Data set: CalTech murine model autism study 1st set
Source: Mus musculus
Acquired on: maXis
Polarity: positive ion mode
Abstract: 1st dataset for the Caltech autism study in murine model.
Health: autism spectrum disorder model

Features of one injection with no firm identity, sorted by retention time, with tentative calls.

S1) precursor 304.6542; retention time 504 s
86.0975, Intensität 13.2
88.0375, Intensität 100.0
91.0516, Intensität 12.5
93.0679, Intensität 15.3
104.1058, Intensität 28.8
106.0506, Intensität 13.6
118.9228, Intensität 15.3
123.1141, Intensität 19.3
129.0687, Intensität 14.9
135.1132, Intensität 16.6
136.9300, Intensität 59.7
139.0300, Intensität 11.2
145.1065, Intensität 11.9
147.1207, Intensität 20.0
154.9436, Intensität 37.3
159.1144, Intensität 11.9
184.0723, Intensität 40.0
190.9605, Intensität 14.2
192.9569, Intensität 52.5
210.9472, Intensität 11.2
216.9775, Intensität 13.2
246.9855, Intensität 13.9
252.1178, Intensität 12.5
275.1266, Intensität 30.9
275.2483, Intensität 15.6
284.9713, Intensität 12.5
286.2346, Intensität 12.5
Small ions: 104.1058 C5H14NO+. Often a marker: 104.1058 (choline); isomers are possible. No confident formula. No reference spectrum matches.

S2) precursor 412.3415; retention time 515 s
85.0271, Intensität 15.6 (C4H5O2+)
86.0332, Intensität 2.0
86.0971, Intensität 1.2
120.0787, Intensität 0.7
121.1008, Intensität 0.8 (C9H13+)
125.0941, Intensität 2.3
135.1176, Intensität 2.4
144.0985, Intensität 2.7
149.1298, Intensität 0.7
150.1347, Intensität 1.0
162.1081, Intensität 0.7
163.1441, Intensität 0.7
184.0737, Intensität 1.7
197.1187, Intensität 0.8
233.2276, Intensität 1.6
251.2307, Intensität 0.7
252.2160, Intensität 0.8
252.2411, Intensität 1.0
265.0246, Intensität 0.7
298.1951, Intensität 1.3
310.9925, Intensität 0.7
311.2226, Intensität 0.8
313.2215, Intensität 0.7
339.3055, Intensität 1.0
341.1735, Intensität 0.8
344.1922, Intensität 0.7
347.9122, Intensität 0.8
353.2392, Intensität 0.7
362.2390, Intensität 0.9
371.1640, Intensität 1.3
372.0661, Intensität 0.7
378.1627, Intensität 0.8
387.1451, Intensität 0.8
394.7110, Intensität 1.0
401.2852, Intensität 1.1
412.3407, Intensität 100.0 (C24H46NO4+ precursor)
Best ion formula, uncertain: C24H46NO4+. A better scan would help confirm this.

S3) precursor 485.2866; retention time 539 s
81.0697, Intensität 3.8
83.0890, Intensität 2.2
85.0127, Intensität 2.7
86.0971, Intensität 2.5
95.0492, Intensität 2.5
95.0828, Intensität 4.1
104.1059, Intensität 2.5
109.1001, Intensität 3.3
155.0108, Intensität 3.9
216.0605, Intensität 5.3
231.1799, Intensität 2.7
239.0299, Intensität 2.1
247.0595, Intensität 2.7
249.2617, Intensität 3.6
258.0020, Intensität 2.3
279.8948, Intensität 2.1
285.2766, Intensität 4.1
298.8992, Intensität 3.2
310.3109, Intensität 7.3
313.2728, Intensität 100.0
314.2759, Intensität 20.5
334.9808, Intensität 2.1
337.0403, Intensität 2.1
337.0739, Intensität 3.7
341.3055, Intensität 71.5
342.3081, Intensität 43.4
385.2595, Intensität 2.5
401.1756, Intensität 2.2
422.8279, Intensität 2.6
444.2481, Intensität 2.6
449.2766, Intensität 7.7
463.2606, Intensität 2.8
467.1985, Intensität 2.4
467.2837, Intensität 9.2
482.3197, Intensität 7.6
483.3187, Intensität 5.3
Probably LPG 16:0, C22H45O9P, as [M+H]+.

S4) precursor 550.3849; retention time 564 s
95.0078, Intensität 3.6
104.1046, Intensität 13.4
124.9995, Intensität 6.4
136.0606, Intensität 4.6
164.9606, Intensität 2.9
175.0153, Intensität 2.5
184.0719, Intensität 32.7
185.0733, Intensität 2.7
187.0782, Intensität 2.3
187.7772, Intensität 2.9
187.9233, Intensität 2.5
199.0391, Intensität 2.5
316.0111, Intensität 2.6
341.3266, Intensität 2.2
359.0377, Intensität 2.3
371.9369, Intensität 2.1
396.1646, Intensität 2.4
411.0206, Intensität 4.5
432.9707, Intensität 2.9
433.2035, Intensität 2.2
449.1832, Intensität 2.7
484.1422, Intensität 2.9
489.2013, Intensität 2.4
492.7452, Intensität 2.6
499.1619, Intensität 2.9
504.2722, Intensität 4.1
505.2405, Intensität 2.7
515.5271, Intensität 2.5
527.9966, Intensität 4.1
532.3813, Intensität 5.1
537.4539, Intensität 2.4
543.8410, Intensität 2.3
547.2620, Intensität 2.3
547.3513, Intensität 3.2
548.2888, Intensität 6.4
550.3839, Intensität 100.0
Probably LPC 20:1, C28H56NO7P, as [M+H]+.

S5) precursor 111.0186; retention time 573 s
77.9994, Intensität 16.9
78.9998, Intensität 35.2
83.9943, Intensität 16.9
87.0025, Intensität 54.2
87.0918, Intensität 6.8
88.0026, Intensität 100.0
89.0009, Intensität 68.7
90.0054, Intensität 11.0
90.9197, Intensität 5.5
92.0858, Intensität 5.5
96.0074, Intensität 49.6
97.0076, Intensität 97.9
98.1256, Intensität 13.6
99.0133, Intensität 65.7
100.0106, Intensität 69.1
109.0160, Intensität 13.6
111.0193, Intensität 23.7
Small ions: 96.0074 C4H2NO2+. No confident formula. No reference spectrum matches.

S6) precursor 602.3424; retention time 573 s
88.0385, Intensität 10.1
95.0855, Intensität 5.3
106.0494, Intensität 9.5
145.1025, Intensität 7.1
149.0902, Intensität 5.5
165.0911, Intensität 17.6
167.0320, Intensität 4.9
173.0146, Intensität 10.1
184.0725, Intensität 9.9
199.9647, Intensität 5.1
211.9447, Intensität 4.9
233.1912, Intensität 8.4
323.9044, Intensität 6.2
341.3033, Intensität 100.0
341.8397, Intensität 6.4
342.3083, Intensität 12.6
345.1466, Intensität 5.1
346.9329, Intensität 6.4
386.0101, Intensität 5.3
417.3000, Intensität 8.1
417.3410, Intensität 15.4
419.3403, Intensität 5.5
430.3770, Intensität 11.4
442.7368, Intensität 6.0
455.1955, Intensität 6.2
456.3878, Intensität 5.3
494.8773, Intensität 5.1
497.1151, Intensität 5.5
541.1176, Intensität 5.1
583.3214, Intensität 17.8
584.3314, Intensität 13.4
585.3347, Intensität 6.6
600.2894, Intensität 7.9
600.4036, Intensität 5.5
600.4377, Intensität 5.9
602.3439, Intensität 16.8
Mass differences fit H2O to 584.3314. Small ions: 106.0494 C3H8NO3+, 95.0855 C7H11+, 88.0385 C3H6NO2+. No confident formula. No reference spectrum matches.

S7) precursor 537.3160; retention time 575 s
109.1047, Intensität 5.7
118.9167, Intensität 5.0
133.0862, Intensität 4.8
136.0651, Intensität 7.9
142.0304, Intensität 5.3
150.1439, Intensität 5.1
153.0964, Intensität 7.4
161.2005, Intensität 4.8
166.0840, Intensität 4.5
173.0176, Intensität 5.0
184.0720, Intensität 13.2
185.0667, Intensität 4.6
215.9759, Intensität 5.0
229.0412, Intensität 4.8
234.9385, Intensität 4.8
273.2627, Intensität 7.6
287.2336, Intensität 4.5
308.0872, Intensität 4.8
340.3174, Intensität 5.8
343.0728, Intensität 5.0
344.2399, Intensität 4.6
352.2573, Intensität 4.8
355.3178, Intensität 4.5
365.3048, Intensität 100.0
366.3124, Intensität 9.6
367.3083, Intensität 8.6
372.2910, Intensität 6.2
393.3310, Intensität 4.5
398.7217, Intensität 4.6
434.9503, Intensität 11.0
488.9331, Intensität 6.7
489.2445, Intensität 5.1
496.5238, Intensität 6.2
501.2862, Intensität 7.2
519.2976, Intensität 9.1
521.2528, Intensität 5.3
Best ion formula, uncertain: C26H50O9P+. A better scan would help confirm this.

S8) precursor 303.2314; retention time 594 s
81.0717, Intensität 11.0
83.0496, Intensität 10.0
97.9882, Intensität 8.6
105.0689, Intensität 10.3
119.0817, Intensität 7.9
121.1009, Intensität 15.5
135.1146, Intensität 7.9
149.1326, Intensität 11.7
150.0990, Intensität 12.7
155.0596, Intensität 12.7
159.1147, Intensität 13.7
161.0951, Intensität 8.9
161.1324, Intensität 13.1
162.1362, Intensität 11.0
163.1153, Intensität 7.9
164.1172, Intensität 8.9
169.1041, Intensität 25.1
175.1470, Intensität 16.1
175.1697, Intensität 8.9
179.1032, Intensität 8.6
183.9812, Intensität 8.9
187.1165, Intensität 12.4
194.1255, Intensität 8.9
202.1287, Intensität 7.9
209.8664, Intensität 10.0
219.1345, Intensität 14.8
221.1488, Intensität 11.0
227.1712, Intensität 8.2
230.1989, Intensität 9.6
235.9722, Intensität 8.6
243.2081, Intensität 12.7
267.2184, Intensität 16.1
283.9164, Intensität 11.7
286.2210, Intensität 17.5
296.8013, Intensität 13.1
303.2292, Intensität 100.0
Ion formula C20H31O2+; adduct and structure open.

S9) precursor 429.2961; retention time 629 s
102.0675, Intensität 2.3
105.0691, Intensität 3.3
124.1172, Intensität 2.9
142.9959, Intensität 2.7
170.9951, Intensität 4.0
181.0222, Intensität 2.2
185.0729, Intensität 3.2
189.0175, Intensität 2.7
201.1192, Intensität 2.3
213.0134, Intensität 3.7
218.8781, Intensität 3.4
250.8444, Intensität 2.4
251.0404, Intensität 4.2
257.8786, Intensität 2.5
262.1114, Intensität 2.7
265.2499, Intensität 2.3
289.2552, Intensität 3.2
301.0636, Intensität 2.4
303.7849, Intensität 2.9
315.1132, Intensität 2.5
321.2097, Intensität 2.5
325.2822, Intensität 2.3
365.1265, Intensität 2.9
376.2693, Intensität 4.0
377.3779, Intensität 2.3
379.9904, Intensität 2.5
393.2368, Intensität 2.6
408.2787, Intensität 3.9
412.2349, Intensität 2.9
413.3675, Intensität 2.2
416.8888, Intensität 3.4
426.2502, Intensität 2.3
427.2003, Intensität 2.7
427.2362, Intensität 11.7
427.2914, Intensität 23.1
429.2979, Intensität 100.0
Small ions: 142.9959 C5H3O5+, 105.0691 C8H9+. No confident formula. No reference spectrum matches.

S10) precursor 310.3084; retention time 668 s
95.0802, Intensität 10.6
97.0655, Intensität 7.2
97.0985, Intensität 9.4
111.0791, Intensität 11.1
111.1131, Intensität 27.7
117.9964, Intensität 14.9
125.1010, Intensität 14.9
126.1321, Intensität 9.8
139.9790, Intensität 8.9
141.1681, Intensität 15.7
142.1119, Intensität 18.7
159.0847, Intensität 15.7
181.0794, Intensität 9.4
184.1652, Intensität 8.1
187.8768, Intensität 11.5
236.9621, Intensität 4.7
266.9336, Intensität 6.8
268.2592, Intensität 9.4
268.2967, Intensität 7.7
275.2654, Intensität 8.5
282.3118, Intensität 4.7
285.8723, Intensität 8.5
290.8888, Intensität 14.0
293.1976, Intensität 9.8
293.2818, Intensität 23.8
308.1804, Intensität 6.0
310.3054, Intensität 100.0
Mass differences fit NH3 to 293.2818, CO to 282.3118, C2H2O to 268.2967. No confident formula. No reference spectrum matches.

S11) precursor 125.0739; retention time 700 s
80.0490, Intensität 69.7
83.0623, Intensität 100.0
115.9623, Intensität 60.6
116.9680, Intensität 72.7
Reads as inorganic or metal-containing ion. A better scan would help confirm this.

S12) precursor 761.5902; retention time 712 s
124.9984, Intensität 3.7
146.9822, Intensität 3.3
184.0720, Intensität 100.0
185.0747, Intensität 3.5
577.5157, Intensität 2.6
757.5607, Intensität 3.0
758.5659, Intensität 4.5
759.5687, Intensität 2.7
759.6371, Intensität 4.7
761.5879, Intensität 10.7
Probably PC 34:1, C42H82NO8P, as [M+H]+. What was isolated is the M+1 isotope of that ion.

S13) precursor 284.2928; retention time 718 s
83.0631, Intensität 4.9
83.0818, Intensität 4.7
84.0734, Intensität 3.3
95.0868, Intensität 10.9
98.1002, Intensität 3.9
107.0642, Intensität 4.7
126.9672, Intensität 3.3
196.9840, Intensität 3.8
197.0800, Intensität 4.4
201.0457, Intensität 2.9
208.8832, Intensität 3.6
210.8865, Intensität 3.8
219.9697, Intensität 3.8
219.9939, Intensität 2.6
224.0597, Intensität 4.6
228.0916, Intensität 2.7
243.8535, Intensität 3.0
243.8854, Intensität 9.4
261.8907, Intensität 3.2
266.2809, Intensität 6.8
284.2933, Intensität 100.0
Best ion formula, uncertain: C18H38NO+. A better scan would help confirm this.

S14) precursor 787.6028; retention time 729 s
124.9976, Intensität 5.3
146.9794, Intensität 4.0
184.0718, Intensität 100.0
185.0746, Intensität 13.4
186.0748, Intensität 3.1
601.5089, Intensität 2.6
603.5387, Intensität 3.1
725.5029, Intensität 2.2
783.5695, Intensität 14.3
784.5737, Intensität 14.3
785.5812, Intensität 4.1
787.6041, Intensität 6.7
Ion formula C44H85NO8P+; adduct and structure open. Class: Glycerophospholipids. What was isolated is the M+1 isotope of that ion.

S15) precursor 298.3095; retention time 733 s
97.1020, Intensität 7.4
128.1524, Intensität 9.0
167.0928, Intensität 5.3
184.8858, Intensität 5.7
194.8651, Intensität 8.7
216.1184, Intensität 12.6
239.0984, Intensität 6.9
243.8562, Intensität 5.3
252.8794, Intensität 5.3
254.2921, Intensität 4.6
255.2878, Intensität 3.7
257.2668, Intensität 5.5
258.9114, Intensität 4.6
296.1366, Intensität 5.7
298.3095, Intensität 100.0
Best ion formula, uncertain: C19H40NO+.

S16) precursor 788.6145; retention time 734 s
124.9992, Intensität 4.4 (C2H6O4P+)
146.9840, Intensität 2.1
184.0717, Intensität 100.0 (C5H15NO4P+)
185.0732, Intensität 9.6
186.0754, Intensität 2.2
603.5361, Intensität 3.4
784.5800, Intensität 5.1
785.5765, Intensität 3.7
785.6528, Intensität 2.4
786.5278, Intensität 2.5
786.6006, Intensität 26.2
788.6142, Intensität 15.2 (C44H87NO8P+ precursor)
Ion C44H87NO8P+, likely [M+H]+ of C44H86NO8P; structure open. Class: Glycerophospholipids. A better scan would help confirm this.
